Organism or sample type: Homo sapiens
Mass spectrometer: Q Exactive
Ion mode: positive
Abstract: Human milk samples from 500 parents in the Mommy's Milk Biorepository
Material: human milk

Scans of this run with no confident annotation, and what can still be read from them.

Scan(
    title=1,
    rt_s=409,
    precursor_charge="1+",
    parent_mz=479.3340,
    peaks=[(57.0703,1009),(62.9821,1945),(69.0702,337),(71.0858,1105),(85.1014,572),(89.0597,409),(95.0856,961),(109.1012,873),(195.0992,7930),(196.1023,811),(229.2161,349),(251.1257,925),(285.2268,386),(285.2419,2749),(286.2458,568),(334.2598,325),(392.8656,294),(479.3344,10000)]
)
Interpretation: Ion C26H48NaO6+, likely [M+Na]+ of C26H48O6; structure open. Confidence 0.93.
Assigned peaks: 479.3344 C26H48NaO6+ (precursor) | 285.2419 C17H33O3+ | 251.1257 C12H20NaO4+ | 229.2161 C14H29O2+ | 195.0992 C9H16NaO3+ | 109.1012 C8H13+ | 95.0856 C7H11+ | 85.1014 C6H13+ | 71.0858 C5H11+ | 69.0702 C5H9+ | 57.0703 C4H9+

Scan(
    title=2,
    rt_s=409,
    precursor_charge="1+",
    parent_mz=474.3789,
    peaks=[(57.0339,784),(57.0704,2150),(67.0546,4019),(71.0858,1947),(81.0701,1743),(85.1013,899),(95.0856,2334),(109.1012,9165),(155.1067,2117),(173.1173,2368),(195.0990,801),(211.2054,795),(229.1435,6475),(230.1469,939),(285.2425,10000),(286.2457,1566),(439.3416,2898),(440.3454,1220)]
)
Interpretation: Tentative composition C26H52NO6+.
Assigned peaks: 439.3416 C26H47O5+ (H2O + NH3 lost) | 285.2425 C17H33O3+ | 229.1435 C12H21O4+ | 211.2054 C14H27O+ | 173.1173 C9H17O3+ | 155.1067 C9H15O2+ | 109.1012 C8H13+ | 95.0856 C7H11+ | 85.1013 C6H13+ | 81.0701 C6H9+ | 71.0858 C5H11+ | 67.0546 C5H7+ | 57.0704 C4H9+ | 57.0339 C3H5O+

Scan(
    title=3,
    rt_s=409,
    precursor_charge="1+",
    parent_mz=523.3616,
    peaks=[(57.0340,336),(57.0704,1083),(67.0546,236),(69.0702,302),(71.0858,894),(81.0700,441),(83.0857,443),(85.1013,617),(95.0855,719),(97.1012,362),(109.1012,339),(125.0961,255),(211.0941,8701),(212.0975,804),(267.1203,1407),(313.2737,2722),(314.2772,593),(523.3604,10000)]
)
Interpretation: Tentative composition C28H52NaO7+.
Assigned peaks: 523.3604 C28H52NaO7+ (precursor) | 313.2737 C19H37O3+ | 267.1203 C12H20NaO5+ | 211.0941 C9H16NaO4+ | 97.1012 C7H13+ | 95.0855 C7H11+ | 85.1013 C6H13+ | 83.0857 C6H11+ | 81.0700 C6H9+ | 71.0858 C5H11+ | 57.0704 C4H9+

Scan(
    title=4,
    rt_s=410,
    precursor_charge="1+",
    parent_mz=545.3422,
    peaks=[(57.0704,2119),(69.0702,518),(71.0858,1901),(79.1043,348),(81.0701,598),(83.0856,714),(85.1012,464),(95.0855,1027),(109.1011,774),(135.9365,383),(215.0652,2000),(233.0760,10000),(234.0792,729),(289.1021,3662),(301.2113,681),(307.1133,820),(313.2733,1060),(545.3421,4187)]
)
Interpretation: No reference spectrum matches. No confident formula. Low-mass fragments fit 109.1011 C8H13+, 95.0855 C7H11+, 83.0856 C6H11+, 81.0701 C6H9+, 71.0858 C5H11+, 69.0702 C5H9+, 57.0704 C4H9+.

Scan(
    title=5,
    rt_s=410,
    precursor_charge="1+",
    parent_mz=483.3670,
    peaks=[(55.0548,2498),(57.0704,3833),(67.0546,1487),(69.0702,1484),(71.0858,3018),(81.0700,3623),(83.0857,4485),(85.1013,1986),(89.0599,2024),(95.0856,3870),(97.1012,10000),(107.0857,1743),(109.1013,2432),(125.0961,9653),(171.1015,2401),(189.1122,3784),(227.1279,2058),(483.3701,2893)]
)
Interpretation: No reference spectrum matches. Candidate ion formulas, none certain: C28H51O6+, score 0.40. Low-mass fragments fit 171.1015 C9H15O3+, 125.0961 C8H13O+, 109.1013 C8H13+, 107.0857 C8H11+, 97.1012 C7H13+, 95.0856 C7H11+, 89.0599 C4H9O2+, 85.1013 C6H13+, 83.0857 C6H11+, 81.0700 C6H9+, 71.0858 C5H11+, 69.0702 C5H9+, 67.0546 C5H7+, 57.0704 C4H9+.

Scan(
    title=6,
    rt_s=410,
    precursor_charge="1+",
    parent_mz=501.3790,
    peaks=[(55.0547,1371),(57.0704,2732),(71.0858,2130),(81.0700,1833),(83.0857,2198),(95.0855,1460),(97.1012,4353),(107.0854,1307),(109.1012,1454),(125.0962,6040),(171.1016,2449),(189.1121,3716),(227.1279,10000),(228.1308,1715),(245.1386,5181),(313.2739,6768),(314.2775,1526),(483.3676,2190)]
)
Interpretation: Tentative composition C28H53O7+.
Assigned peaks: 483.3676 C28H51O6+ (H2O lost) | 313.2739 C19H37O3+ | 245.1386 C12H21O5+ | 227.1279 C12H19O4+ | 189.1121 C9H17O4+ | 171.1016 C9H15O3+ | 125.0962 C8H13O+ | 109.1012 C8H13+ | 107.0854 C8H11+ | 97.1012 C7H13+ | 95.0855 C7H11+ | 83.0857 C6H11+ | 81.0700 C6H9+ | 71.0858 C5H11+ | 57.0704 C4H9+ | 55.0547 C4H7+

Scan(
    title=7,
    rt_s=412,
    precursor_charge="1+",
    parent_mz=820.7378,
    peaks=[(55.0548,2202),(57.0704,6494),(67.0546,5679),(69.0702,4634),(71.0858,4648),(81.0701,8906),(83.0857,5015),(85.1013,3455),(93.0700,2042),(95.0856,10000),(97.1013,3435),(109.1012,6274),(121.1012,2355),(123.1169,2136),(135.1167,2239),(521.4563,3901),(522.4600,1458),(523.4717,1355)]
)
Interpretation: Ion C51H98NO6+, likely [M+NH4]+ of C51H94O6; structure open. Confidence 0.78.
Assigned peaks: 523.4717 C33H63O4+ | 521.4563 C33H61O4+ | 135.1167 C10H15+ | 123.1169 C9H15+ | 121.1012 C9H13+ | 109.1012 C8H13+ | 97.1013 C7H13+ | 95.0856 C7H11+ | 93.0700 C7H9+ | 85.1013 C6H13+ | 83.0857 C6H11+ | 81.0701 C6H9+ | 71.0858 C5H11+ | 69.0702 C5H9+ | 67.0546 C5H7+ | 57.0704 C4H9+ | 55.0548 C4H7+

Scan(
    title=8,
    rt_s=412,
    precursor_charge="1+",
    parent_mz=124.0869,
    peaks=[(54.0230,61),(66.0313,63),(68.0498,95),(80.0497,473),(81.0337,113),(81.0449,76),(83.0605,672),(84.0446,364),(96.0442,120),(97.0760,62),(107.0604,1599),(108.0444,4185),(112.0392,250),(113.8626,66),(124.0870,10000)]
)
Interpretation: Ion C6H10N3+, likely [M+H]+ of C6H9N3; structure open.

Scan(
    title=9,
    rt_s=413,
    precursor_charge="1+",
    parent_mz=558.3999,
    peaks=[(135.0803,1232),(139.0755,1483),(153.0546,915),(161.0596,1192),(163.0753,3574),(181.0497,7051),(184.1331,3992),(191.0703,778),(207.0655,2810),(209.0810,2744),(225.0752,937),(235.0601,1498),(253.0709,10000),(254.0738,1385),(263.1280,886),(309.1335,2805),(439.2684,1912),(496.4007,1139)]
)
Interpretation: Tentative composition C30H56NO8+. Confidence 0.89.
Assigned peaks: 496.4007 C29H54NO5+ (CH2O3 lost) | 263.1280 C15H19O4+ | 253.0709 C12H13O6+ | 235.0601 C12H11O5+ | 225.0752 C11H13O5+ | 209.0810 C11H13O4+ | 207.0655 C11H11O4+ | 191.0703 C11H11O3+ | 184.1331 C10H18NO2+ | 181.0497 C9H9O4+ | 163.0753 C10H11O2+ | 161.0596 C10H9O2+ | 153.0546 C8H9O3+ | 139.0755 C8H11O2+ | 135.0803 C9H11O+

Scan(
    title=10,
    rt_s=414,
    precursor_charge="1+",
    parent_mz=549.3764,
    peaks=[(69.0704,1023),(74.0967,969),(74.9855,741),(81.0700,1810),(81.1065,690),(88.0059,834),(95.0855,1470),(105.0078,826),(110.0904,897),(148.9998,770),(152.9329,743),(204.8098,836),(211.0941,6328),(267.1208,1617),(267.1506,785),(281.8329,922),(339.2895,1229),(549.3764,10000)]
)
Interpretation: Tentative composition C30H54NaO7+.
Assigned peaks: 549.3764 C30H54NaO7+ (precursor) | 339.2895 C21H39O3+ | 267.1208 C12H20NaO5+ | 211.0941 C9H16NaO4+ | 95.0855 C7H11+ | 81.0700 C6H9+ | 69.0704 C5H9+

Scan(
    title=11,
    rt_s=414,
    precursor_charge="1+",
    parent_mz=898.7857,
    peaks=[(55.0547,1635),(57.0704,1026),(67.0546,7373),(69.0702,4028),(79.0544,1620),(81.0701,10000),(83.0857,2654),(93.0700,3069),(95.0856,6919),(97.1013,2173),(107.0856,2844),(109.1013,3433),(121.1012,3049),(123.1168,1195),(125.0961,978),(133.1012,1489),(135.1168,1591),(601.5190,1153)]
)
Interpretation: Ion C57H104NO6+, likely [M+NH4]+ of C57H100O6; structure open. Confidence 0.90.
Assigned peaks: 601.5190 C39H69O4+ | 135.1168 C10H15+ | 133.1012 C10H13+ | 125.0961 C8H13O+ | 123.1168 C9H15+ | 121.1012 C9H13+ | 109.1013 C8H13+ | 107.0856 C8H11+ | 97.1013 C7H13+ | 95.0856 C7H11+ | 93.0700 C7H9+ | 83.0857 C6H11+ | 81.0701 C6H9+ | 79.0544 C6H7+ | 69.0702 C5H9+ | 67.0546 C5H7+ | 57.0704 C4H9+ | 55.0547 C4H7+

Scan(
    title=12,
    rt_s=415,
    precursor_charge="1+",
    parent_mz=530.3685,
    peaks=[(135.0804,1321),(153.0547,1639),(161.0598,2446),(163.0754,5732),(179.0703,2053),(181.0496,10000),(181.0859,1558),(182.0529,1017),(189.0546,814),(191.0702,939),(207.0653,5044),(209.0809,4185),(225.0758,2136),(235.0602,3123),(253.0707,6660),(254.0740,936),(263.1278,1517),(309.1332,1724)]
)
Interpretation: Ion C28H52NO8+, likely [M+NH4]+ of C28H48O8; structure open. Confidence 0.87.
Assigned peaks: 263.1278 C15H19O4+ | 253.0707 C12H13O6+ | 235.0602 C12H11O5+ | 225.0758 C11H13O5+ | 209.0809 C11H13O4+ | 207.0653 C11H11O4+ | 191.0702 C11H11O3+ | 189.0546 C11H9O3+ | 181.0859 C10H13O3+ | 181.0496 C9H9O4+ | 179.0703 C10H11O3+ | 163.0754 C10H11O2+ | 161.0598 C10H9O2+ | 153.0547 C8H9O3+ | 135.0804 C9H11O+

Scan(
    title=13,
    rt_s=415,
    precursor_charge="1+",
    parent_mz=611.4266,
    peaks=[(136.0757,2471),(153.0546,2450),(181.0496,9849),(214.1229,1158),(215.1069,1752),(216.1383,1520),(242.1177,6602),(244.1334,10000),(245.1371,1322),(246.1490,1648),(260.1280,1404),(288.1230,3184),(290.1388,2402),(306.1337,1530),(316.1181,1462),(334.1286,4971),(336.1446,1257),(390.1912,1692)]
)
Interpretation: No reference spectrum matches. No confident formula. Low-mass fragments fit 153.0546 C8H9O3+, 136.0757 C8H10NO+.

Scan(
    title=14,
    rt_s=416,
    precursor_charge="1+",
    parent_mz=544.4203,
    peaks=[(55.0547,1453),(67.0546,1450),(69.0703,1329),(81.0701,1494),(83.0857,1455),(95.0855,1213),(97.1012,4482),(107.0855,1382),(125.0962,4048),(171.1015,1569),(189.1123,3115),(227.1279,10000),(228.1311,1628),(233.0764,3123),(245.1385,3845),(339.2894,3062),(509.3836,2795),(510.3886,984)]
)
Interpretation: Tentative composition C30H58NO7+.
Assigned peaks: 509.3836 C30H53O6+ (H2O + NH3 lost) | 339.2894 C21H39O3+ | 245.1385 C12H21O5+ | 227.1279 C12H19O4+ | 189.1123 C9H17O4+ | 171.1015 C9H15O3+ | 125.0962 C8H13O+ | 107.0855 C8H11+ | 97.1012 C7H13+ | 95.0855 C7H11+ | 83.0857 C6H11+ | 81.0701 C6H9+ | 69.0703 C5H9+ | 67.0546 C5H7+ | 55.0547 C4H7+

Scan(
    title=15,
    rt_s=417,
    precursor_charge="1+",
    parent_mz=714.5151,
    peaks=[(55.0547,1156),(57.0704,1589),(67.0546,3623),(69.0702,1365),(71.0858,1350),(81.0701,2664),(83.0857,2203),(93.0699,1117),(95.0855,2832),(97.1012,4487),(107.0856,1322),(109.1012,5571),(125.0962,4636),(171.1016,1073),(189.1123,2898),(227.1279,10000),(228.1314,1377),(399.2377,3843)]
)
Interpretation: Tentative composition C39H72NO10+.
Assigned peaks: 399.2377 C21H35O7+ | 227.1279 C12H19O4+ | 189.1123 C9H17O4+ | 171.1016 C9H15O3+ | 125.0962 C8H13O+ | 109.1012 C8H13+ | 107.0856 C8H11+ | 97.1012 C7H13+ | 95.0855 C7H11+ | 93.0699 C7H9+ | 83.0857 C6H11+ | 81.0701 C6H9+ | 71.0858 C5H11+ | 69.0702 C5H9+ | 67.0546 C5H7+ | 57.0704 C4H9+ | 55.0547 C4H7+

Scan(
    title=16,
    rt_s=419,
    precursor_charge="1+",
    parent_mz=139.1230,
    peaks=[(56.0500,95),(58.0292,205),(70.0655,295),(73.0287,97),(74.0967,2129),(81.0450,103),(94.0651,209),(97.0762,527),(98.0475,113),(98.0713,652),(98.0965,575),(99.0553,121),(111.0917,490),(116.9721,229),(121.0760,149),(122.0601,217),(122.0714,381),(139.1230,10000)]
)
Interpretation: Tentative composition C8H15N2+. Confidence 0.87.
Assigned peaks: 139.1230 C8H15N2+ (precursor) | 111.0917 C6H11N2+ (C2H4 lost) | 98.0965 C6H12N+ (C2H3N lost) | 97.0762 C5H9N2+ (C3H6 lost) | 94.0651 C6H8N+ (C2H7N lost) | 81.0450 C4H5N2+ (C4H10 lost) | 74.0967 C4H12N+ (C4H3N lost) | 70.0655 C4H8N+ (C4H7N lost) | 56.0500 C3H6N+ (C5H9N lost)

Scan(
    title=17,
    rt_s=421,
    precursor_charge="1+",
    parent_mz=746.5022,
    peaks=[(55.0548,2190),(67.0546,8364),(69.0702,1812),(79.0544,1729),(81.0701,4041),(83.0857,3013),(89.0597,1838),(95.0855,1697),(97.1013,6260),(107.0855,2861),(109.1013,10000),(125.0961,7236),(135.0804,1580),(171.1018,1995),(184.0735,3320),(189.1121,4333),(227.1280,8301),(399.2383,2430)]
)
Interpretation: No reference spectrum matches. No confident formula. Low-mass fragments fit 171.1018 C9H15O3+, 135.0804 C9H11O+, 125.0961 C8H13O+, 109.1013 C8H13+, 107.0855 C8H11+, 97.1013 C7H13+, 95.0855 C7H11+, 89.0597 C4H9O2+, 83.0857 C6H11+, 81.0701 C6H9+, 79.0544 C6H7+, 69.0702 C5H9+, 67.0546 C5H7+.

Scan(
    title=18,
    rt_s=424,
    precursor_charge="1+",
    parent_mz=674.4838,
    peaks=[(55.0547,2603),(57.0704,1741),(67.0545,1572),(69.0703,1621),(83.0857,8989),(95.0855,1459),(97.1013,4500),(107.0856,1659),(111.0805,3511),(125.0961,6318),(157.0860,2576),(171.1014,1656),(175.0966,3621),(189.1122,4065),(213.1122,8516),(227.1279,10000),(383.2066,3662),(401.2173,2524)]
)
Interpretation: Tentative composition C36H68NO10+.
Assigned peaks: 401.2173 C20H33O8+ | 227.1279 C12H19O4+ | 213.1122 C11H17O4+ | 189.1122 C9H17O4+ | 175.0966 C8H15O4+ | 171.1014 C9H15O3+ | 157.0860 C8H13O3+ | 125.0961 C8H13O+ | 111.0805 C7H11O+ | 107.0856 C8H11+ | 97.1013 C7H13+ | 95.0855 C7H11+ | 83.0857 C6H11+ | 69.0703 C5H9+ | 67.0545 C5H7+ | 57.0704 C4H9+ | 55.0547 C4H7+

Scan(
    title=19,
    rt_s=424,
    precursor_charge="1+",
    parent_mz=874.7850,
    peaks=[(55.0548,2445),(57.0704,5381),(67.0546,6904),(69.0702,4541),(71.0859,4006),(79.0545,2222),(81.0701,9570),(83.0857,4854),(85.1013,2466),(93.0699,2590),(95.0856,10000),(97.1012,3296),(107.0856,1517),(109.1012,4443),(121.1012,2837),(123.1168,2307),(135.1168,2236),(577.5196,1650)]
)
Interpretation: Tentative composition C55H104NO6+.
Assigned peaks: 577.5196 C37H69O4+ | 135.1168 C10H15+ | 123.1168 C9H15+ | 121.1012 C9H13+ | 109.1012 C8H13+ | 107.0856 C8H11+ | 97.1012 C7H13+ | 95.0856 C7H11+ | 93.0699 C7H9+ | 85.1013 C6H13+ | 83.0857 C6H11+ | 81.0701 C6H9+ | 79.0545 C6H7+ | 71.0859 C5H11+ | 69.0702 C5H9+ | 67.0546 C5H7+ | 57.0704 C4H9+ | 55.0548 C4H7+

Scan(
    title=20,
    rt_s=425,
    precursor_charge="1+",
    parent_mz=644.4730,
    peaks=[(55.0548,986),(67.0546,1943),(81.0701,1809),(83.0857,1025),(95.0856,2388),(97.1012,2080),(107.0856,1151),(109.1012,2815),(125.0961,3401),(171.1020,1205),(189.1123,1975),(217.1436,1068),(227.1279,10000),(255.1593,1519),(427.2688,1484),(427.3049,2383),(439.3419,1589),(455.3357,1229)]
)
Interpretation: Tentative composition C35H66NO9+.
Assigned peaks: 455.3357 C26H47O6+ | 439.3419 C26H47O5+ | 427.3049 C24H43O6+ | 427.2688 C23H39O7+ | 255.1593 C14H23O4+ | 227.1279 C12H19O4+ | 217.1436 C11H21O4+ | 189.1123 C9H17O4+ | 171.1020 C9H15O3+ | 125.0961 C8H13O+ | 109.1012 C8H13+ | 107.0856 C8H11+ | 97.1012 C7H13+ | 95.0856 C7H11+ | 83.0857 C6H11+ | 81.0701 C6H9+ | 67.0546 C5H7+ | 55.0548 C4H7+

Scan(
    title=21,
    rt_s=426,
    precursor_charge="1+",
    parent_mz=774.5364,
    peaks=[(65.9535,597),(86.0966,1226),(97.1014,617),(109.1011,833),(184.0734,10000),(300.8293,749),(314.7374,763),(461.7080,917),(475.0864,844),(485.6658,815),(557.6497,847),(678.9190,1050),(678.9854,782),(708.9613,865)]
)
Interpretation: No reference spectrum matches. No confident formula. Low-mass fragments fit 109.1011 C8H13+, 97.1014 C7H13+, 86.0966 C5H12N+.

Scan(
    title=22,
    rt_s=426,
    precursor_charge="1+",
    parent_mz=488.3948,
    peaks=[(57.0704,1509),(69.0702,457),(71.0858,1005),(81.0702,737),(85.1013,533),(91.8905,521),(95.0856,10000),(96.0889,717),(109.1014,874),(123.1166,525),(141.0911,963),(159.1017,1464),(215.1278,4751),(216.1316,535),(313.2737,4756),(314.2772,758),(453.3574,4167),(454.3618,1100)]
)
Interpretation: Tentative composition C27H54NO6+.
Assigned peaks: 453.3574 C27H49O5+ (H2O + NH3 lost) | 313.2737 C19H37O3+ | 215.1278 C11H19O4+ | 159.1017 C8H15O3+ | 141.0911 C8H13O2+ | 123.1166 C9H15+ | 109.1014 C8H13+ | 95.0856 C7H11+ | 85.1013 C6H13+ | 81.0702 C6H9+ | 71.0858 C5H11+ | 69.0702 C5H9+ | 57.0704 C4H9+

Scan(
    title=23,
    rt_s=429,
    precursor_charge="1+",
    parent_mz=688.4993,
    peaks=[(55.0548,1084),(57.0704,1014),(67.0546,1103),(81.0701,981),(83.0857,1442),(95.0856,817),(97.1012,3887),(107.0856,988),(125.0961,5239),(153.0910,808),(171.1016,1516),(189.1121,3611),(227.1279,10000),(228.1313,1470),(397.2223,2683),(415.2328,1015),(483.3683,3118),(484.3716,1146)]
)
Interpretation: Tentative composition C37H70NO10+.
Assigned peaks: 483.3683 C28H51O6+ | 415.2328 C21H35O8+ | 227.1279 C12H19O4+ | 189.1121 C9H17O4+ | 171.1016 C9H15O3+ | 153.0910 C9H13O2+ | 125.0961 C8H13O+ | 107.0856 C8H11+ | 97.1012 C7H13+ | 95.0856 C7H11+ | 83.0857 C6H11+ | 81.0701 C6H9+ | 67.0546 C5H7+ | 57.0704 C4H9+ | 55.0548 C4H7+

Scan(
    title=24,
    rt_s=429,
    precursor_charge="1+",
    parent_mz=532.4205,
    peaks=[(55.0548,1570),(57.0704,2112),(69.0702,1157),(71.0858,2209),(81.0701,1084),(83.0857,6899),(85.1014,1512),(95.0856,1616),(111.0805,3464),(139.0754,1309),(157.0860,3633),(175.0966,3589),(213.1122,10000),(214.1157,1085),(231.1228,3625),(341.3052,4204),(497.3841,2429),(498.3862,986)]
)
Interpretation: Tentative composition C29H58NO7+. This ion alone may not settle the call. Confidence 0.78.
Assigned peaks: 497.3841 C29H53O6+ (H2O + NH3 lost) | 341.3052 C21H41O3+ | 231.1228 C11H19O5+ | 213.1122 C11H17O4+ | 175.0966 C8H15O4+ | 157.0860 C8H13O3+ | 139.0754 C8H11O2+ | 111.0805 C7H11O+ | 95.0856 C7H11+ | 85.1014 C6H13+ | 83.0857 C6H11+ | 81.0701 C6H9+ | 71.0858 C5H11+ | 69.0702 C5H9+ | 57.0704 C4H9+ | 55.0548 C4H7+

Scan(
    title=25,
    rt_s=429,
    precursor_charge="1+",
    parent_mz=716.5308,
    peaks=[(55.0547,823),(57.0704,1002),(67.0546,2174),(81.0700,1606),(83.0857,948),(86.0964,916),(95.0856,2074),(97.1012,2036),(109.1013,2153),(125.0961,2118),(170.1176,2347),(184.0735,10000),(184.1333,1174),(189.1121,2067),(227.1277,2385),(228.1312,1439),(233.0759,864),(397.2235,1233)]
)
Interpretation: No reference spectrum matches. No confident formula. Low-mass fragments fit 170.1176 C9H16NO2+, 125.0961 C8H13O+, 109.1013 C8H13+, 97.1012 C7H13+, 95.0856 C7H11+, 86.0964 C5H12N+, 83.0857 C6H11+, 81.0700 C6H9+, 67.0546 C5H7+, 57.0704 C4H9+, 55.0547 C4H7+.
